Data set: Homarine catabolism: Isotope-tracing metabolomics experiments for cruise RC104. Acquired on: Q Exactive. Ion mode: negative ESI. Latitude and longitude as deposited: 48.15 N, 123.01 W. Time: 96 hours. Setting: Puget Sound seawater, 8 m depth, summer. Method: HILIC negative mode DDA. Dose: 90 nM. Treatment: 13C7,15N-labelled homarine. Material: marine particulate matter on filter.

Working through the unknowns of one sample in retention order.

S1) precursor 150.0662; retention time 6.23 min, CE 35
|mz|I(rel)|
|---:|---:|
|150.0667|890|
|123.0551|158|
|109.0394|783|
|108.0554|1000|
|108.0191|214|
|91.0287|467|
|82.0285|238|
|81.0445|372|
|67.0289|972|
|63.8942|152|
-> Precursor loses HCN to 123.0551, C2H2O to 108.0554, C3H6 to 108.0191. Ranked ion formulas (unconfirmed): C7H8N3O- (score 0.74, explains 93%). If right, neutral C7H9N3O, [M-H]-. Assuming C7H8N3O-: fragments: 123.0551 C6H7N2O-, 109.0394 C5H5N2O-, 108.0554 C5H6N3-, 108.0191 C4H2N3O-, 91.0287 C5H3N2-, 82.0285 C4H4NO-, 81.0445 C4H5N2-, 67.0289 C3H3N2-. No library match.

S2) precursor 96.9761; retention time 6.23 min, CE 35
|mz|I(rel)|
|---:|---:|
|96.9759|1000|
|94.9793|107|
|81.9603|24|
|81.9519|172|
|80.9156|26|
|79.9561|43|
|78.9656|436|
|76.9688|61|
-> Reads as inorganic or metal-containing ion. The spectrum may be mixed.

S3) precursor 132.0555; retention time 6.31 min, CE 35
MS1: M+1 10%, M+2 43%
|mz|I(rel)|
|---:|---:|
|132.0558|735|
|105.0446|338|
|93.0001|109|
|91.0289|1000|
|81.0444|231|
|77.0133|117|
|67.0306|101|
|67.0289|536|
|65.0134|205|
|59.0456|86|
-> Precursor loses HCN to 105.0446. Low-mass fragments fit 105.0446 C6H5N2-, 91.0289 C5H3N2-. No confident formula. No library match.

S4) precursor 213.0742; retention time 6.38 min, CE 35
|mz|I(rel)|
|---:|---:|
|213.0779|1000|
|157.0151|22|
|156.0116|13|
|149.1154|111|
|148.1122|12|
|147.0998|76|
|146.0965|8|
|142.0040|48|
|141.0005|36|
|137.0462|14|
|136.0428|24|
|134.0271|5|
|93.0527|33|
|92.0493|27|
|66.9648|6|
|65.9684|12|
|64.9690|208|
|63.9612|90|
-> Low-mass fragments fit 92.0493 C6H6N-. No confident formula. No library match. The spectrum may be mixed.

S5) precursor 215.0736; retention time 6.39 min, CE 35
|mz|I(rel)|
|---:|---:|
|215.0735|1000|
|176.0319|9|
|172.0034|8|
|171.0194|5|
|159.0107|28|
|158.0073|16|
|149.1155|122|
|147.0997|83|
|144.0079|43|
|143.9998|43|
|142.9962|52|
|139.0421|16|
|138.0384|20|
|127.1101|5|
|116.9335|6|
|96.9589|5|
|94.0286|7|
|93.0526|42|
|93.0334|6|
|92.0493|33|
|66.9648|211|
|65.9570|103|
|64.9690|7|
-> Precursor loses C4H8 to 159.0107. No confident formula. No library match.

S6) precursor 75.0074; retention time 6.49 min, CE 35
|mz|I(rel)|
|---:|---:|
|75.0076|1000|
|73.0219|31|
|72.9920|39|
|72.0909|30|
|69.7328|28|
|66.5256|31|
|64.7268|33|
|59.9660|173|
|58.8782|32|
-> Reads as inorganic or metal-containing ion. This scan alone may not settle the call.

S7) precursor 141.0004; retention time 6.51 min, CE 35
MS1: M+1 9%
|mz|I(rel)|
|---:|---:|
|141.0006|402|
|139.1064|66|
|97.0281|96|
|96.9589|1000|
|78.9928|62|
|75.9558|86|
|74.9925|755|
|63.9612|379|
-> Reads as inorganic or metal-containing ion.

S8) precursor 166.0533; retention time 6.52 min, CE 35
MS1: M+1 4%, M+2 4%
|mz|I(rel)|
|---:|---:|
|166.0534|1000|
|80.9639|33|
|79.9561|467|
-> Reads as inorganic or metal-containing ion. This scan alone may not settle the call.

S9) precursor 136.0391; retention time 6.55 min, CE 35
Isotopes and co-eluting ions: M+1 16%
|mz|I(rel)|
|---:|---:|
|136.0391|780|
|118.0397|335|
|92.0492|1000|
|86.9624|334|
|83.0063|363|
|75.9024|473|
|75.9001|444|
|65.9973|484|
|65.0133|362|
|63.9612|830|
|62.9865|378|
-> Best ion formula, uncertain: C7H6NO2-.

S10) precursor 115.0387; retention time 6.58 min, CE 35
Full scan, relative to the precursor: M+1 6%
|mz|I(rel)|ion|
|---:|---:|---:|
|115.0387|173|C5H7O3- precursor|
|97.9301|28||
|86.8760|30||
|73.0393|28||
|71.0490|79|C4H7O-|
|71.0126|87|C3H3O2-|
|59.0126|1000|C2H3O2-|
|58.8978|26||
-> Ion C5H7O3-, likely [M-H]- of C5H8O3; structure open.
Candidates for C5H8O3 [M-H]-, with the chance of each: 0.25 5-oxopentanoate, O=CCCCC(=O)O; 0.75 none of these

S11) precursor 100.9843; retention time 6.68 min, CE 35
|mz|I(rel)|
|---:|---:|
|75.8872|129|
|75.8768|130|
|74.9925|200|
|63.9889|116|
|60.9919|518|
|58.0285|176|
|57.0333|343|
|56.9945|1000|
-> Precursor loses CO2 to 56.9945. No confident formula. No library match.

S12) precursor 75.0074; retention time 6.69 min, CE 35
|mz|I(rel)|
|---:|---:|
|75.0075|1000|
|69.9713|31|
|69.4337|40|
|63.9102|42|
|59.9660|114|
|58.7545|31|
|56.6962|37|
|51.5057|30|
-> Reads as inorganic or metal-containing ion. This scan alone may not settle the call.

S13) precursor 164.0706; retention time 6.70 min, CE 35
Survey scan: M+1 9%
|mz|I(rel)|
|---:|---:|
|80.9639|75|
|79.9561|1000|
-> Ion formula C9H10NO2-; adduct and structure open. This scan alone may not settle the call. Some main peaks are unassigned, so the spectrum may be mixed.

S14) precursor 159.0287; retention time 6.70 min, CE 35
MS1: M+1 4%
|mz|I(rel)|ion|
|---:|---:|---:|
|159.0289|202|C6H7O5- precursor|
|141.0181|30||
|136.9513|36||
|132.0557|49||
|129.0182|434|C5H5O4-|
|118.9408|137||
|115.0866|53||
|115.0753|77||
|111.0076|94|C5H3O3-|
|106.0398|29||
|97.0647|52||
|97.0282|154|C5H5O2-|
|93.0527|62||
|88.0391|93||
|87.0439|66|C4H7O2-|
|87.0075|47|C3H3O3-|
|85.0282|1000|C4H5O2-|
|84.0204|134||
|83.0126|119|C4H3O2-|
|78.9176|586||
|71.0126|155|C3H3O2-|
|69.0334|61|C4H5O-|
|68.9969|49|C3HO2-|
|65.0132|59||
|61.9871|30||
|59.0126|132|C2H3O2-|
|57.0333|525|C3H5O-|
|55.0177|34||
-> Ion C6H7O5-, likely [M-H]- of C6H8O5; structure open.

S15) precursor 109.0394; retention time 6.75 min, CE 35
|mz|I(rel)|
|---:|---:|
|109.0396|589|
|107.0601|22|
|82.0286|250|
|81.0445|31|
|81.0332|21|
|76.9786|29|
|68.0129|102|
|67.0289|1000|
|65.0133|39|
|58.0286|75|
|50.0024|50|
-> Precursor loses HCN to 82.0286, C2H2O to 67.0289. Low-mass fragments fit 82.0286 C4H4NO-, 68.0129 C3H2NO-, 67.0289 C3H3N2-. No confident formula. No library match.

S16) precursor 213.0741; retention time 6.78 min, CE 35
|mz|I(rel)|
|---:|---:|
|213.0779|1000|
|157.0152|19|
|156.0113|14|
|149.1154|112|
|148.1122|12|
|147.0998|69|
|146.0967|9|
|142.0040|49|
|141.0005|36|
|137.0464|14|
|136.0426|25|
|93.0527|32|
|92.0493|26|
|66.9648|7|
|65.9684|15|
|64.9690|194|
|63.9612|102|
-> Low-mass fragments fit 92.0493 C6H6N-. No confident formula. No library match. The spectrum may be mixed.

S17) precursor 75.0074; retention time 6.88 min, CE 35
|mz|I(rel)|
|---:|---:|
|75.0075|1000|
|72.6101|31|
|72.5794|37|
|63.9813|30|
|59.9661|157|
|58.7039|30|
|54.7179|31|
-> Reads as inorganic or metal-containing ion. This scan alone may not settle the call.

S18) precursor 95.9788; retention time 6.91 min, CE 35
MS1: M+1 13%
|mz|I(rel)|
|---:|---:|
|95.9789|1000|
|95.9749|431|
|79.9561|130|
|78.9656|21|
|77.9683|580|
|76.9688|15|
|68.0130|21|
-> Reads as inorganic or metal-containing ion.

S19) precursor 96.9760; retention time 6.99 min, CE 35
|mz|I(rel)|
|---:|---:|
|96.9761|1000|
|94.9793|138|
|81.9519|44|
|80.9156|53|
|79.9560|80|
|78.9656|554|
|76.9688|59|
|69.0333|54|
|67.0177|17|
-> Reads as inorganic or metal-containing ion. The spectrum may be mixed.
